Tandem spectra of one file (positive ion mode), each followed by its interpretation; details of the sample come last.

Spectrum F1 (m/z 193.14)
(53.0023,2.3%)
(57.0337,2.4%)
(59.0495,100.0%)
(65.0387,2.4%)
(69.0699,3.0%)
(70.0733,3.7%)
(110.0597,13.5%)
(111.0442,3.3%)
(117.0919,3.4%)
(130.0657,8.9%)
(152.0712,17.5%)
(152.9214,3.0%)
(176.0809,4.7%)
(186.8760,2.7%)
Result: No formula scored well. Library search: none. RT = 8.5 min

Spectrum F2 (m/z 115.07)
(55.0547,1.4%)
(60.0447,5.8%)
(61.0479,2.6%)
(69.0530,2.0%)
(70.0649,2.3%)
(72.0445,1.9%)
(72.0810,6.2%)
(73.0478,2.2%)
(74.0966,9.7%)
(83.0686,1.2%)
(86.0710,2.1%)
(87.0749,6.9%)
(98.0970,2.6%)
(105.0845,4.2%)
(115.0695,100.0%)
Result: Ion formula probably C4H8N3O+. What was isolated is the M+1 isotope of that ion. RT = 8.6 min

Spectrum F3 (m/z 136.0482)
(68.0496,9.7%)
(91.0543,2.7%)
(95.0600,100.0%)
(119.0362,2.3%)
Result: Low-mass fragments fit 68.0496 C4H6N+. No formula scored well. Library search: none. RT = 8.6 min

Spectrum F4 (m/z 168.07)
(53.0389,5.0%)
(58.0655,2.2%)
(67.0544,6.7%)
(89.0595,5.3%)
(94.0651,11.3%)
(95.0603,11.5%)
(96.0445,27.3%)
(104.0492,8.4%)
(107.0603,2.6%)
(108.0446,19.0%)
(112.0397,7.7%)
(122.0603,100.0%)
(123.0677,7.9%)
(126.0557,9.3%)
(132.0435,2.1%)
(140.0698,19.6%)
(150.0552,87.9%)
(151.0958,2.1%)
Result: Low-mass fragments fit 95.0603 C5H7N2+, 94.0651 C6H8N+, 89.0595 C4H9O2+. No formula scored well. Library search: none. RT = 8.7 min

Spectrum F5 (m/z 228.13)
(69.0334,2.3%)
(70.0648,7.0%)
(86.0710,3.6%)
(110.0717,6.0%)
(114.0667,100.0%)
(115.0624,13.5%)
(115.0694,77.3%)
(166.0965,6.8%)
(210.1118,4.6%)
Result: Low-mass fragments fit 110.0717 C5H8N3+, 70.0648 C4H8N+. No formula scored well. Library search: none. RT = 8.7 min

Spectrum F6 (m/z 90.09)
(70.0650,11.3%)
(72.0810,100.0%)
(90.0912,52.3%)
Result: Low-mass fragments fit 72.0810 C4H10N+. No formula scored well. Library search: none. RT = 8.7 min

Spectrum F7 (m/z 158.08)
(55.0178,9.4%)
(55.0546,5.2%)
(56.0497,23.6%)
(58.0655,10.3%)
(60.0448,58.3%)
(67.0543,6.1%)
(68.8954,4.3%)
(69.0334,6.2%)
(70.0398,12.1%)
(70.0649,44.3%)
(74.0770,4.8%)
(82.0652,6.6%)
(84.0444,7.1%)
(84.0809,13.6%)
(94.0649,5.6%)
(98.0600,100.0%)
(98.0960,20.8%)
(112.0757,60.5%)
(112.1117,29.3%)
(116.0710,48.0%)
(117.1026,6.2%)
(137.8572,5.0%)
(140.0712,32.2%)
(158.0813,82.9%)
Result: Low-mass fragments fit 140.0712 C7H10NO2+, 116.0710 C5H10NO2+, 112.0757 C6H10NO+, 98.0960 C6H12N+, 98.0600 C5H8NO+, 94.0649 C6H8N+, 84.0809 C5H10N+, 84.0444 C4H6NO+, 82.0652 C5H8N+, 70.0649 C4H8N+, 69.0334 C4H5O+, 67.0543 C5H7+, 60.0448 C2H6NO+, 58.0655 C3H8N+, 56.0497 C3H6N+, 55.0546 C4H7+, 55.0178 C3H3O+. No formula scored well. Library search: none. RT = 8.7 min

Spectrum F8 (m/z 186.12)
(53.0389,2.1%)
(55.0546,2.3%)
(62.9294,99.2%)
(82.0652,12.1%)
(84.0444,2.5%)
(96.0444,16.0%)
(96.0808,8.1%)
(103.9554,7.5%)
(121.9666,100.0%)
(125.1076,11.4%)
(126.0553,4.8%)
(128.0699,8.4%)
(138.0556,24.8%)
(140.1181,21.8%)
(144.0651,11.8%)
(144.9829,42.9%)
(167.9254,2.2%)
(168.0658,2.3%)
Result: Low-mass fragments fit 125.1076 C7H13N2+. No formula scored well. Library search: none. RT = 8.7 min

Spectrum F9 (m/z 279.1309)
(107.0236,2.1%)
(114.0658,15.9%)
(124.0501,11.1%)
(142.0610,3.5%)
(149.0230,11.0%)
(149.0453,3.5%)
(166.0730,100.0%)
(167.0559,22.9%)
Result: Low-mass fragments fit 114.0658 C4H8N3O+. No formula scored well. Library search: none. RT = 8.8 min

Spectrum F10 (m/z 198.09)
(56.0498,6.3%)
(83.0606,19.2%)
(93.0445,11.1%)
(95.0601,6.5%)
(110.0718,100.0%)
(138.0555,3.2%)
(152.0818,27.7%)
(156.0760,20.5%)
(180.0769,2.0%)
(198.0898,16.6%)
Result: Low-mass fragments fit 56.0498 C3H6N+. No formula scored well. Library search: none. RT = 8.8 min

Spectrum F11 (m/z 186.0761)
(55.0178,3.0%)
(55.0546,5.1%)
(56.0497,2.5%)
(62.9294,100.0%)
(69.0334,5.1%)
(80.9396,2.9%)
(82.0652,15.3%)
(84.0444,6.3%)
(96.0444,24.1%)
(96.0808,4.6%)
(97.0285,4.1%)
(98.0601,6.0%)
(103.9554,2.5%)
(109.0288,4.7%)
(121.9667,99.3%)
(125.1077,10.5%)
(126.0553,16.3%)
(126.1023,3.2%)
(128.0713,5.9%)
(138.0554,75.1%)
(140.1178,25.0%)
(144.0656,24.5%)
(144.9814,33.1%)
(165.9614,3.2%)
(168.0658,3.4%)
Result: Low-mass fragments fit 144.0656 C6H10NO3+, 138.0554 C7H8NO2+, 126.0553 C6H8NO2+, 98.0601 C5H8NO+, 96.0444 C5H6NO+, 84.0444 C4H6NO+, 82.0652 C5H8N+, 69.0334 C4H5O+, 55.0546 C4H7+. No formula scored well. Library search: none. RT = 8.8 min

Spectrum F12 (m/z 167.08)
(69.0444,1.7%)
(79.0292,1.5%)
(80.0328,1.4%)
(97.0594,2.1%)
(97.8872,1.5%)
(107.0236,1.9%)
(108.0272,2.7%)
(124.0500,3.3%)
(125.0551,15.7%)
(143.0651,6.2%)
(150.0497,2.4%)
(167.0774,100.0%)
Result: Low-mass fragments fit 124.0500 C5H6N3O+, 79.0292 C4H3N2+, 69.0444 C3H5N2+. No formula scored well. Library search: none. RT = 8.9 min

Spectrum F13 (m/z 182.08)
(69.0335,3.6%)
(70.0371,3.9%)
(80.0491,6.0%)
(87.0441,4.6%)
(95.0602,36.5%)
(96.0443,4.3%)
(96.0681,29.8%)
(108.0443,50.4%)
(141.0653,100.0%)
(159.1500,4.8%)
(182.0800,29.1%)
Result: Low-mass fragments fit 108.0443 C6H6NO+, 80.0491 C5H6N+. No formula scored well. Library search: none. RT = 8.9 min

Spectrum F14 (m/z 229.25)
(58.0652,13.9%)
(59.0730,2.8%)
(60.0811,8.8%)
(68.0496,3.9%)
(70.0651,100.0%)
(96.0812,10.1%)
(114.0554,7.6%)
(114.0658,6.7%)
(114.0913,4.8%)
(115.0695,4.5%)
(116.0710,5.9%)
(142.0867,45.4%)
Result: No formula scored well. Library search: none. RT = 8.9 min

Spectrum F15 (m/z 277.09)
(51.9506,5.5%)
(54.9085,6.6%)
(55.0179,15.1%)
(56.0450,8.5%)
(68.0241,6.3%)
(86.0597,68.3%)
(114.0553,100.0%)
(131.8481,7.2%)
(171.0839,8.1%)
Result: Low-mass fragments fit 114.0553 C5H8NO2+, 86.0597 C4H8NO+, 68.0241 C2H2N3+, 55.0179 C3H3O+. No formula scored well. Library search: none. RT = 8.9 min

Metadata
Sample origin: Homo sapiens
Instrument: Q Exactive
Method: pHILIC, Q Exactive, positive mode MS/MS
Smoking: NonSmoker
Clinical group: resistant hypertension patients
Extract: chloroform/methanol/water (1:3:1)
Material: urine
Dataset: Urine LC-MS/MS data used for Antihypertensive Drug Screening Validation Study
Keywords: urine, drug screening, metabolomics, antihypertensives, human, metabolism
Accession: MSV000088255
